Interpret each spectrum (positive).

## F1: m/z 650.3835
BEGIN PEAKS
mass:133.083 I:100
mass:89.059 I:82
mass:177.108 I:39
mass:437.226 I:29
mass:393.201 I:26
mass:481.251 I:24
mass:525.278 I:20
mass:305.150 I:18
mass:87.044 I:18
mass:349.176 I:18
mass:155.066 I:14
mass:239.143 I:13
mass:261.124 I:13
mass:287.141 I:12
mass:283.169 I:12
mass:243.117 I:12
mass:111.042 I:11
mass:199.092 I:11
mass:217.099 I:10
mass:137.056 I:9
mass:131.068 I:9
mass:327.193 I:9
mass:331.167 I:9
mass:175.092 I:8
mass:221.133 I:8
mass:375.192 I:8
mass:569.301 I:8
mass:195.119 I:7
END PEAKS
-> By mass alone: 89.059 C4H9O2+, 87.044 C4H7O2+. Possible markers: 89.059 (polyethylene glycol unit). Observed at 4.0 min.

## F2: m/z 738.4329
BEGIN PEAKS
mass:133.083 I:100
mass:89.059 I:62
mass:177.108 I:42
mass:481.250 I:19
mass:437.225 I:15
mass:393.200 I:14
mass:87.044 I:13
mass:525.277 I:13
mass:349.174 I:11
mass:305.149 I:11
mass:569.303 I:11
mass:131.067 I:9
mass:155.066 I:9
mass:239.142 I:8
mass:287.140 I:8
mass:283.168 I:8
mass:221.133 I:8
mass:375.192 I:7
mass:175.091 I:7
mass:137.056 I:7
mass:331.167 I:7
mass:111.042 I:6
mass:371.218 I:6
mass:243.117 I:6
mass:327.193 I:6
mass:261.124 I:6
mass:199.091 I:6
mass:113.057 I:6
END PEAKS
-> By mass alone: 89.059 C4H9O2+, 87.044 C4H7O2+. Possible markers: 89.059 (polyethylene glycol unit). Observed at 4.1 min.

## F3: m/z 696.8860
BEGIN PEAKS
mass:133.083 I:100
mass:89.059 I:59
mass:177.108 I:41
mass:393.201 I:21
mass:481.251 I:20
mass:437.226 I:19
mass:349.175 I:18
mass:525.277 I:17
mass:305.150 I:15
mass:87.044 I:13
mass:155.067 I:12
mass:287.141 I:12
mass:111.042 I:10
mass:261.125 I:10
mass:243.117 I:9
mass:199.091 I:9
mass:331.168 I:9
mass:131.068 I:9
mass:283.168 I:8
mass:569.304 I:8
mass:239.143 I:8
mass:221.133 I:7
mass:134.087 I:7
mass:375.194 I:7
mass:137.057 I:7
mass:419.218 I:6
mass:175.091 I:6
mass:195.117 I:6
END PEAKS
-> By mass alone: 89.059 C4H9O2+, 87.044 C4H7O2+. Possible markers: 89.059 (polyethylene glycol unit). Observed at 4.0 min.

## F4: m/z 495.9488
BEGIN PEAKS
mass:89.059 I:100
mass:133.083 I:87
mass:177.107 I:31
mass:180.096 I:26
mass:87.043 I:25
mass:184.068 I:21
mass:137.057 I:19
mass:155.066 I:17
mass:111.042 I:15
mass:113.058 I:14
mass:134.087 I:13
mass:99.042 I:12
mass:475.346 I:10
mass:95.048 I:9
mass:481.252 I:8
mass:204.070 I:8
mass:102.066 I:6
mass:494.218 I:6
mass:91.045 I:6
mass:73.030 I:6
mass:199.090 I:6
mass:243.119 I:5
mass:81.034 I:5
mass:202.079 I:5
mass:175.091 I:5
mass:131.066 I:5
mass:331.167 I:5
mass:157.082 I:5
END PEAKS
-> By mass alone: 89.059 C4H9O2+, 87.043 C4H7O2+, 73.030 C3H5O2+. Possible markers: 89.059 (polyethylene glycol unit). Observed at 4.1 min.

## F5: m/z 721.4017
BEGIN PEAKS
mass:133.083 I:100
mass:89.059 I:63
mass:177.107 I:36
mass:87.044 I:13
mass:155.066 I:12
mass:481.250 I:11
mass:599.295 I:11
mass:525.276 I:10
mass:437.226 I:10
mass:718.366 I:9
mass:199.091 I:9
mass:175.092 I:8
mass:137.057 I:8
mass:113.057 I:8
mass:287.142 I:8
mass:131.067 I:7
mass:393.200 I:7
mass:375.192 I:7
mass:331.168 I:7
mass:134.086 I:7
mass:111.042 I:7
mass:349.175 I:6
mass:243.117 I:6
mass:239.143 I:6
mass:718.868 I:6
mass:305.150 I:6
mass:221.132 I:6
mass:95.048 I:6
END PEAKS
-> By mass alone: 89.059 C4H9O2+, 87.044 C4H7O2+. Possible markers: 89.059 (polyethylene glycol unit). Observed at 4.1 min.

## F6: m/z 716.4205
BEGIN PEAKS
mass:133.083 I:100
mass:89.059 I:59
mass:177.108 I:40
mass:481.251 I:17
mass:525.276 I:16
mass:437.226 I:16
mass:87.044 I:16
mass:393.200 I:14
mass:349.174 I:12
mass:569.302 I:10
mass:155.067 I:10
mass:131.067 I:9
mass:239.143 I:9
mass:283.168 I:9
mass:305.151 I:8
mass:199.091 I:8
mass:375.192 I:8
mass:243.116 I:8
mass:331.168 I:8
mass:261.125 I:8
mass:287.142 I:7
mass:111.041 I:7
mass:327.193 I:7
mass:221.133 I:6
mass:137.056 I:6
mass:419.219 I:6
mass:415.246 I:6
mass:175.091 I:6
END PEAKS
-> By mass alone: 89.059 C4H9O2+, 87.044 C4H7O2+. Possible markers: 89.059 (polyethylene glycol unit). Observed at 4.1 min.

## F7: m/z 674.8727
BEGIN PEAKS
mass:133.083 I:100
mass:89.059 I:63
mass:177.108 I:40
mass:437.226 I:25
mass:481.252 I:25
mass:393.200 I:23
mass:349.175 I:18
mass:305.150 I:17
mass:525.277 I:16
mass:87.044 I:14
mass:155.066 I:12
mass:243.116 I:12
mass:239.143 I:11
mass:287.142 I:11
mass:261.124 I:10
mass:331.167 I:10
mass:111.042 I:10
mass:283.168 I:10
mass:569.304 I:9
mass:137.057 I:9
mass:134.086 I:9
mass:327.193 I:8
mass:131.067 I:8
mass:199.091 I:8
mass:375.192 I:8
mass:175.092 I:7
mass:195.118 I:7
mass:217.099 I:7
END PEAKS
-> By mass alone: 89.059 C4H9O2+, 87.044 C4H7O2+. Possible markers: 89.059 (polyethylene glycol unit). Observed at 4.0 min.

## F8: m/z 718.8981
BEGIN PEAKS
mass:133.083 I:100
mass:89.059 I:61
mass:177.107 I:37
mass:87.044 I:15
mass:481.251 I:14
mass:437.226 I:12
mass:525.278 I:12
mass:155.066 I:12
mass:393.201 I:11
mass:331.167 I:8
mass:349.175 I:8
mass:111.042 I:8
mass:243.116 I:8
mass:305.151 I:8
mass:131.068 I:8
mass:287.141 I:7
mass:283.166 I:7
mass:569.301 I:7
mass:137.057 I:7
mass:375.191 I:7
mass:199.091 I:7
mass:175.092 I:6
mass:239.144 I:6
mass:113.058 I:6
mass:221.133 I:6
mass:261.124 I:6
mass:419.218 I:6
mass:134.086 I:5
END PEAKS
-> By mass alone: 89.059 C4H9O2+, 87.044 C4H7O2+. Possible markers: 89.059 (polyethylene glycol unit). Observed at 4.1 min.

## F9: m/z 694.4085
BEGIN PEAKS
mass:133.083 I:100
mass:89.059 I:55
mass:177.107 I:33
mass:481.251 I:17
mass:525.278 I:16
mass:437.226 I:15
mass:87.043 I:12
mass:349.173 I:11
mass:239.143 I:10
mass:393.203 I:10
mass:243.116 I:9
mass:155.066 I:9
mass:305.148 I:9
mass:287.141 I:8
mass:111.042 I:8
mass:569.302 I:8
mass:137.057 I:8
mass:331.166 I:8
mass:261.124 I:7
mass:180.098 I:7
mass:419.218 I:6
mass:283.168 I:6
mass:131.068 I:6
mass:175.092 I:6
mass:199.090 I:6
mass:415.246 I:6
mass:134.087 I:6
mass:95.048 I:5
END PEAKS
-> By mass alone: 89.059 C4H9O2+, 87.043 C4H7O2+. Possible markers: 89.059 (polyethylene glycol unit). Observed at 4.0 min.

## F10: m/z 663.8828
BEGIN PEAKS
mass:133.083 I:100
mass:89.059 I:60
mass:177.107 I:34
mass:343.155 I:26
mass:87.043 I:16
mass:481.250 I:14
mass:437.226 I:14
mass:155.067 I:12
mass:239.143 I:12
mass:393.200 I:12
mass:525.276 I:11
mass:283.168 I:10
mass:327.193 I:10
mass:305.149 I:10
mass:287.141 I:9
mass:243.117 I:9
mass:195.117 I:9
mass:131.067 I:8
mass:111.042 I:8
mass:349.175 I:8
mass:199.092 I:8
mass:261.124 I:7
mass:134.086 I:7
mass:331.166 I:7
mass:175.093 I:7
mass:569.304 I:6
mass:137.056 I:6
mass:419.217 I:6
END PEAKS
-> By mass alone: 89.059 C4H9O2+, 87.043 C4H7O2+. Possible markers: 89.059 (polyethylene glycol unit). Observed at 4.0 min.

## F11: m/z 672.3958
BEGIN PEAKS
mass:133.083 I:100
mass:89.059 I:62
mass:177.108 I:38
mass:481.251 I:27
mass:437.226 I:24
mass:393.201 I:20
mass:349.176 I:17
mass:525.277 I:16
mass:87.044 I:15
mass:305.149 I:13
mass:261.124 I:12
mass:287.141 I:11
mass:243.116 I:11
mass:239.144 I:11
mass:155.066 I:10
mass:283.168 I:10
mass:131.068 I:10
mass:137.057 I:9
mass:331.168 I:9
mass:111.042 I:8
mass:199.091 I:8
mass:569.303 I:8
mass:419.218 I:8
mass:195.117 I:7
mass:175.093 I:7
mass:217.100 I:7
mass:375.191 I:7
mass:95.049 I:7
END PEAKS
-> By mass alone: 89.059 C4H9O2+, 87.044 C4H7O2+. Possible markers: 89.059 (polyethylene glycol unit). Observed at 4.0 min.

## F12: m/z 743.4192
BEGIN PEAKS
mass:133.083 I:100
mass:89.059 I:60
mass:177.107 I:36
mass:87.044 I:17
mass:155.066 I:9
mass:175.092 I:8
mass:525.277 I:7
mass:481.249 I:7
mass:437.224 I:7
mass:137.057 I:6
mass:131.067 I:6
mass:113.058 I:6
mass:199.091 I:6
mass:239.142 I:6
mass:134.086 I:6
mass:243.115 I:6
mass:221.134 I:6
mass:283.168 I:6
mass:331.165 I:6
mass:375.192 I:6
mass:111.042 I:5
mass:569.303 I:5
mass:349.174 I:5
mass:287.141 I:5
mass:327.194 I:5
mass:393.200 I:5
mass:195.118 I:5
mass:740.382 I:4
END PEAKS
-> By mass alone: 89.059 C4H9O2+, 87.044 C4H7O2+. Possible markers: 89.059 (polyethylene glycol unit). Observed at 4.1 min.

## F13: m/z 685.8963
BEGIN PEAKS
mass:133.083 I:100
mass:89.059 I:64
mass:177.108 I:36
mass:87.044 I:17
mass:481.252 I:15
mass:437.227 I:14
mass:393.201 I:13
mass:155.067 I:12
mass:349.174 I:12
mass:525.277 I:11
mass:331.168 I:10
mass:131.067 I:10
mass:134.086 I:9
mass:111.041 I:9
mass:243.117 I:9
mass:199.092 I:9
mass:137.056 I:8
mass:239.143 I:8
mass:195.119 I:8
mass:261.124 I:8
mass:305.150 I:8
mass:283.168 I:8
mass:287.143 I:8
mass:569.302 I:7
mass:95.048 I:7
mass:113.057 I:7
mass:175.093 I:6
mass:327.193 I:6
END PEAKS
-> By mass alone: 89.059 C4H9O2+, 87.044 C4H7O2+. Possible markers: 89.059 (polyethylene glycol unit). Observed at 4.0 min.

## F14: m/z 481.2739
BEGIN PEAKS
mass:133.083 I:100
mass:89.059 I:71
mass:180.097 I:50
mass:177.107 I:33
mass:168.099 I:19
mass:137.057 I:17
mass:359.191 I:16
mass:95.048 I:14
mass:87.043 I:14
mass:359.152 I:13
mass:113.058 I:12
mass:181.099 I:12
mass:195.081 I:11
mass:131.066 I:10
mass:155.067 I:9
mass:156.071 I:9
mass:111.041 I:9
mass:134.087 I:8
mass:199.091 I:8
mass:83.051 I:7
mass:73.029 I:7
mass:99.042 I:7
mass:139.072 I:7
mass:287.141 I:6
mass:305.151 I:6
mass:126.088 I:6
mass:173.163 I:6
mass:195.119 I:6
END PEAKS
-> By mass alone: 89.059 C4H9O2+, 87.043 C4H7O2+, 73.029 C3H5O2+. Possible markers: 89.059 (polyethylene glycol unit). Observed at 4.1 min.

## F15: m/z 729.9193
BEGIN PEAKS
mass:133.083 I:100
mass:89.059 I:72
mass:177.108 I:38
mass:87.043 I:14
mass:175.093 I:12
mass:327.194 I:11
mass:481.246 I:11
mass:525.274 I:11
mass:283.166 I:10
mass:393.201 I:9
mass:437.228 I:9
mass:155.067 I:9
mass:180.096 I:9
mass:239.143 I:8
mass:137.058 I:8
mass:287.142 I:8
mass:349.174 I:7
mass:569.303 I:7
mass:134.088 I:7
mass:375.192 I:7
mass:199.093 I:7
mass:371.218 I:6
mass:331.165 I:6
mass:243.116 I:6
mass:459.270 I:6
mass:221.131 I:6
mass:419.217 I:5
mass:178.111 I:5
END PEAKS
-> By mass alone: 89.059 C4H9O2+, 87.043 C4H7O2+. Possible markers: 89.059 (polyethylene glycol unit). Observed at 4.1 min.

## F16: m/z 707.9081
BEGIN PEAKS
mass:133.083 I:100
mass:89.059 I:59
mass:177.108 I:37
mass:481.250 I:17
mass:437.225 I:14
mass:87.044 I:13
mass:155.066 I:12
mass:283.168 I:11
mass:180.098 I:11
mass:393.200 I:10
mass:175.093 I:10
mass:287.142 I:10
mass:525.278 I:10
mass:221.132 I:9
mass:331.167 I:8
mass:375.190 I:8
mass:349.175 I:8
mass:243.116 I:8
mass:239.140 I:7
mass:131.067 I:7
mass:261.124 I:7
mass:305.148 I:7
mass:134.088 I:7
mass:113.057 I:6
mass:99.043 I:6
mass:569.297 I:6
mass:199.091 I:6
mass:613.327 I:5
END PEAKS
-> By mass alone: 89.059 C4H9O2+, 87.044 C4H7O2+. Possible markers: 89.059 (polyethylene glycol unit). Observed at 4.1 min.

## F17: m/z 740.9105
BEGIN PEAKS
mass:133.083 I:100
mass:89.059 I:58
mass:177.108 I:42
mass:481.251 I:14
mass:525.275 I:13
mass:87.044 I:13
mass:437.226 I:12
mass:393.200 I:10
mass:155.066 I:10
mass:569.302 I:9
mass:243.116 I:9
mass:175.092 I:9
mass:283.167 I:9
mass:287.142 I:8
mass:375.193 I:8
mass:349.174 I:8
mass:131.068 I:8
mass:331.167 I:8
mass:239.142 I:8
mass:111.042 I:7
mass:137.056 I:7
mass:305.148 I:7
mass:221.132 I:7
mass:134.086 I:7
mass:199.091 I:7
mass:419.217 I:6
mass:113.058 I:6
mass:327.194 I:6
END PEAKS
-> By mass alone: 89.059 C4H9O2+, 87.044 C4H7O2+. Possible markers: 89.059 (polyethylene glycol unit). Observed at 4.1 min.

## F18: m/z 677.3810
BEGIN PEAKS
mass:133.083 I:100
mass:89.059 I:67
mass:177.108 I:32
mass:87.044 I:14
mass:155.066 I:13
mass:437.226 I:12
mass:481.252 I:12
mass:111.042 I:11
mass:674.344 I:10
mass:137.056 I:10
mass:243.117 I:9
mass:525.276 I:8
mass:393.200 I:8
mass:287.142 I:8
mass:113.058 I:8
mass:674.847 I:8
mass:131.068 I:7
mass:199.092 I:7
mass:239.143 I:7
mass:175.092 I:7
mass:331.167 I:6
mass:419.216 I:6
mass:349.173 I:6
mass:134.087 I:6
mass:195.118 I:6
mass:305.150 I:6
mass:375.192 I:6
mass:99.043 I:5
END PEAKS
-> By mass alone: 89.059 C4H9O2+, 87.044 C4H7O2+. Possible markers: 89.059 (polyethylene glycol unit). Observed at 4.0 min.

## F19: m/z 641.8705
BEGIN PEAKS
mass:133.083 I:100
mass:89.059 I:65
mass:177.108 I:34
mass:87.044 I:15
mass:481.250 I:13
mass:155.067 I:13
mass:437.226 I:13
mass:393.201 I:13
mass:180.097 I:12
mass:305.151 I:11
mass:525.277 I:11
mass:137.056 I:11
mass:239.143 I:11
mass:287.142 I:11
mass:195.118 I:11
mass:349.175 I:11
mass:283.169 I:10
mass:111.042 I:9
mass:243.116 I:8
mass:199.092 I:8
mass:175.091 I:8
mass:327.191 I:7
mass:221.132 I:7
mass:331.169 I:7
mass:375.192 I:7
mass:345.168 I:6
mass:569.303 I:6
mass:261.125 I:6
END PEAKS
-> By mass alone: 89.059 C4H9O2+, 87.044 C4H7O2+. Possible markers: 89.059 (polyethylene glycol unit). Observed at 4.0 min.

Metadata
Organism or sample type: Homo sapiens
Mass spectrometer: maXis
Preparation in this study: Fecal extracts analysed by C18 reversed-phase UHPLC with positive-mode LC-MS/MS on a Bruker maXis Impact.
Sample metadata: method: C18 RP-UHPLC, positive mode, Bruker maXis Impact; time: post supplementation; treatment: ketone supplementation with ketogenic diet; material: feces
Title: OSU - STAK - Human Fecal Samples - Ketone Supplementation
